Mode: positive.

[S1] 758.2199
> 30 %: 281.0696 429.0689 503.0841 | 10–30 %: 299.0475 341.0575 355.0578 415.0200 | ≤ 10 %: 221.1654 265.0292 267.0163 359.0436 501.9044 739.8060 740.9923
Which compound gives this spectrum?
Likely siloxane background ion. A better scan would help confirm this. Confidence 0.93. RT = 22.8 min

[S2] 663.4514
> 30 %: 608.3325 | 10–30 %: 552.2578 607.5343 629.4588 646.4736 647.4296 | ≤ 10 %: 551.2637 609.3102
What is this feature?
Composition C42H64O4P+; not identified further. A better scan would help confirm this. Much of the strong signal is not assigned to this ion. RT = 22.9 min

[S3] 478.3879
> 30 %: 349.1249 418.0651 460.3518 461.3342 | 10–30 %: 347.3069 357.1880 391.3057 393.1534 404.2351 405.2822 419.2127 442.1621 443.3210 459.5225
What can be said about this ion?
Ion formula probably C29H52NO4+. Much of the strong signal is not assigned to this ion. RT = 23.1 min

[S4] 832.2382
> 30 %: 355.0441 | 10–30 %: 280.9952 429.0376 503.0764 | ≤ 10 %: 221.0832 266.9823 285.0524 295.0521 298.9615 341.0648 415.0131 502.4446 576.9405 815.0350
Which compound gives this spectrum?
Likely siloxane background ion. A better scan would help confirm this. Confidence 0.93. RT = 23.5 min

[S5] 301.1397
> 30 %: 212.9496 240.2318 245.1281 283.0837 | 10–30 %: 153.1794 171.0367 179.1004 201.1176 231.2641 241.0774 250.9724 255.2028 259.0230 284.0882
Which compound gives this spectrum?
Composition C16H22NaO4+; not identified further. Another ion of the same compound would help confirm this. RT = 23.6 min

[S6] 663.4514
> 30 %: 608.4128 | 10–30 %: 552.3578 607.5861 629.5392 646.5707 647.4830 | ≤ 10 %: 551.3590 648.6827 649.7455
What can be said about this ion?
[M+H]+ of C42H63O4P, probably Tris(2,4-di-tert-butylphenyl)phosphate, CC(C)(C)c1ccc(OP(=O)(Oc2ccc(C(C)(C)C)cc2C(C)(C)C)Oc2ccc(C(C)(C)C)cc2C(C)(C)C)c(C(C)(C)C)c1. A better scan would help confirm this. Confidence 0.77. RT = 23.8 min.
Possible structures for C42H63O4P [M+H]+ (probability): Tris(2,4-di-tert-butylphenyl)phosphate, CC(C)(C)c1ccc(OP(=O)(Oc2ccc(C(C)(C)C)cc2C(C)(C)C)Oc2ccc(C(C)(C)C)cc2C(C)(C)C)c(C(C)(C)C)c1 0.77; not listed 0.23

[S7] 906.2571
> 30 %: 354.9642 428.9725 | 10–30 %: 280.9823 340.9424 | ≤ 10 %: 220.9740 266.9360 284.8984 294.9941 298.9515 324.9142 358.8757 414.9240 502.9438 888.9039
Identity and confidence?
Likely siloxane background ion. A better scan would help confirm this. Confidence 0.93. RT = 24.0 min

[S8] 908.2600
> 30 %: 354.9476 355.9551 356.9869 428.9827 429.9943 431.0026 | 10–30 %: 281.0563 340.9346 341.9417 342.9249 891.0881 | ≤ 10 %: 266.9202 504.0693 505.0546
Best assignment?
Likely siloxane background ion. A better scan would help confirm this. Confidence 0.93. RT = 24.0 min

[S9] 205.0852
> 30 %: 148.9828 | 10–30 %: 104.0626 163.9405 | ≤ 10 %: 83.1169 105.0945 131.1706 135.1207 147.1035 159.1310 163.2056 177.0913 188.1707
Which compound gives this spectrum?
Ion formula probably C12H13O3+. A better scan would help confirm this. Much of the strong signal is not assigned to this ion. RT = 24.3 min

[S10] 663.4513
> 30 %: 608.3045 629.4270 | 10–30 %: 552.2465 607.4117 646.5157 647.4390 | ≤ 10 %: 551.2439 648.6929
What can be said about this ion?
Composition C42H64O4P+; not identified further. A better scan would help confirm this. Much of the strong signal is not assigned to this ion. RT = 24.4 min

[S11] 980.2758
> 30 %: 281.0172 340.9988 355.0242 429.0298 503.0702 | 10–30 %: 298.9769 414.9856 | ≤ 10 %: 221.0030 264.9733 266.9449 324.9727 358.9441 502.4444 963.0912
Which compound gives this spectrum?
C45H51NNaO22+; most likely C45H51NO22 as [M+Na]+. No structure assigned. A better scan would help confirm this. Confidence 0.90. RT = 24.5 min.
Annotated peaks: 266.9449 C2H3O15+; 281.0172 C11H7NO8+•; 298.9769 C6H5NO13+•; 340.9988 C9H9O14+

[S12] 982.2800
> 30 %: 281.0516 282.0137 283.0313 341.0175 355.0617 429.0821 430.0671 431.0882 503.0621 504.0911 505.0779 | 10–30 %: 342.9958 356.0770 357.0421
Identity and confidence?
Ion formula probably C43H52NO25+. Confidence 0.57. RT = 24.5 min.
Annotated peaks: 281.0516 C9H13O10+; 283.0313 C8H11O11+; 341.0175 C6H13O16+; 356.0770 C18H14NO7+; 429.0821 C21H17O10+; 503.0621 C26H15O11+; 504.0911 C26H18NO10+; 505.0779 C26H17O11+

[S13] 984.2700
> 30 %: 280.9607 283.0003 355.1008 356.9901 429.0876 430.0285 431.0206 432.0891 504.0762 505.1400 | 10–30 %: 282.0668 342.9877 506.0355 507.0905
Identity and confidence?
Likely siloxane background ion. A better scan would help confirm this. Confidence 0.91. RT = 24.6 min

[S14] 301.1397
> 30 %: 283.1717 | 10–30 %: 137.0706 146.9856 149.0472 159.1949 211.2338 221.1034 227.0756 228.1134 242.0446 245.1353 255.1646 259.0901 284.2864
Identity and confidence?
Ion formula probably C16H22NaO4+. A better scan would help confirm this. RT = 24.6 min

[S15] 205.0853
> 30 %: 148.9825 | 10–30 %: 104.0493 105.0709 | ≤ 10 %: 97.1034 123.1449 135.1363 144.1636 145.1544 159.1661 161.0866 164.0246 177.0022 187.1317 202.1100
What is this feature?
Ion formula probably C12H13O3+. A better scan would help confirm this. Much of the strong signal is not assigned to this ion. RT = 24.8 min

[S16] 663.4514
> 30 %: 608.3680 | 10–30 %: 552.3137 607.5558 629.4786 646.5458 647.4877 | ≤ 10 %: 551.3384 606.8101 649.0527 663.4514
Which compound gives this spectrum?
Composition C42H64O4P+; not identified further. A better scan would help confirm this. Much of the strong signal is not assigned to this ion. RT = 24.9 min

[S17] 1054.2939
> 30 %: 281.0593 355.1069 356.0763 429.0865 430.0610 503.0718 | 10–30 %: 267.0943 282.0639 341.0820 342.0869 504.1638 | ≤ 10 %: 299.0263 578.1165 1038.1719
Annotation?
Likely siloxane background ion. A better scan would help confirm this. Confidence 0.93. RT = 25.0 min

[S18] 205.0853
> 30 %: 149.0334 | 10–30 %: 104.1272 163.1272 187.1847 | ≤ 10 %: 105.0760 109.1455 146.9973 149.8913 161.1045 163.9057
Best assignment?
Ion formula probably C12H13O3+. A better scan would help confirm this. Much of the strong signal is not assigned to this ion. RT = 25.2 min

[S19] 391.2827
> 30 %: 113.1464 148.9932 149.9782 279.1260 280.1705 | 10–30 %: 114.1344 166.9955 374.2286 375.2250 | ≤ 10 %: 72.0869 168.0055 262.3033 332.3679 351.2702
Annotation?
Ion formula probably C24H39O4+. A better scan would help confirm this. Much of the strong signal is not assigned to this ion. RT = 25.2 min

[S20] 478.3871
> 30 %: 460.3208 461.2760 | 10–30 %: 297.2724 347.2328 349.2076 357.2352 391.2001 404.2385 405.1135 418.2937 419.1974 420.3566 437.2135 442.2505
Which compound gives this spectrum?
Ion formula probably C29H52NO4+. A better scan would help confirm this. Much of the strong signal is not assigned to this ion. RT = 25.3 min

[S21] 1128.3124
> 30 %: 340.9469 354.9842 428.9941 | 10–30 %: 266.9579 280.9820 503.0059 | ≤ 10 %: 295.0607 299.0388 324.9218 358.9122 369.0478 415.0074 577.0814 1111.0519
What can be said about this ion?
Likely siloxane background ion. A better scan would help confirm this. Confidence 0.93. RT = 25.4 min

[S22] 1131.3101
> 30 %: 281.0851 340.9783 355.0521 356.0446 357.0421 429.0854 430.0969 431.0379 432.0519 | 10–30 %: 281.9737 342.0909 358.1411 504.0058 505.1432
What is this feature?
Likely siloxane background ion. A better scan would help confirm this. Confidence 0.93. RT = 25.4 min

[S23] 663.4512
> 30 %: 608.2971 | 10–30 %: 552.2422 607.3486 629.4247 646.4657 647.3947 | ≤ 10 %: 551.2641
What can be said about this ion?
Composition C42H64O4P+; not identified further. A better scan would help confirm this. Much of the strong signal is not assigned to this ion. RT = 25.6 min

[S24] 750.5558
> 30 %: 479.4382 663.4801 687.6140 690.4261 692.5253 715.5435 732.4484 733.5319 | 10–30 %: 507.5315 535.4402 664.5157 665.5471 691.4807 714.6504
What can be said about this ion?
Mass differences fit NH3 to 733.5319, C3H9N to 691.4807. RT = 25.7 min

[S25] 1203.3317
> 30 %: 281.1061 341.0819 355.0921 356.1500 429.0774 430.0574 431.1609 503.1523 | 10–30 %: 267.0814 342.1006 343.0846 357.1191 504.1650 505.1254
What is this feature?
Likely siloxane background ion. A better scan would help confirm this. Confidence 0.93. RT = 25.8 min

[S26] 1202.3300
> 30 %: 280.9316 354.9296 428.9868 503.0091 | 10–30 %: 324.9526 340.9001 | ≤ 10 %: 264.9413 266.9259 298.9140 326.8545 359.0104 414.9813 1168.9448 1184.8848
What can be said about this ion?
Likely siloxane background ion. A better scan would help confirm this. Confidence 0.93. RT = 25.8 min

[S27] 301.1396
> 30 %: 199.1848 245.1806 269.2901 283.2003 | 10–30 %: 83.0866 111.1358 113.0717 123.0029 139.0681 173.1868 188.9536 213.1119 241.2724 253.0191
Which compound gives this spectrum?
Ion formula probably C16H22NaO4+. A better scan would help confirm this. RT = 25.8 min

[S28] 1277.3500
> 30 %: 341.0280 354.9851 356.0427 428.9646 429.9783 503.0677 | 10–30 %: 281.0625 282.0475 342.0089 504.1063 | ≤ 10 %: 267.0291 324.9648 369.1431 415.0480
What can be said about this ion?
Likely siloxane background ion. A better scan would help confirm this. Confidence 0.93. RT = 26.1 min

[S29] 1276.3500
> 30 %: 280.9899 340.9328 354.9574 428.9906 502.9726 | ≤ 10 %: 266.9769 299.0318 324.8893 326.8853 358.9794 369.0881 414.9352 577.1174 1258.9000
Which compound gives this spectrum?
Likely siloxane background ion. A better scan would help confirm this. Confidence 0.93. RT = 26.1 min

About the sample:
MS platform: LTQ Velos ETD
Study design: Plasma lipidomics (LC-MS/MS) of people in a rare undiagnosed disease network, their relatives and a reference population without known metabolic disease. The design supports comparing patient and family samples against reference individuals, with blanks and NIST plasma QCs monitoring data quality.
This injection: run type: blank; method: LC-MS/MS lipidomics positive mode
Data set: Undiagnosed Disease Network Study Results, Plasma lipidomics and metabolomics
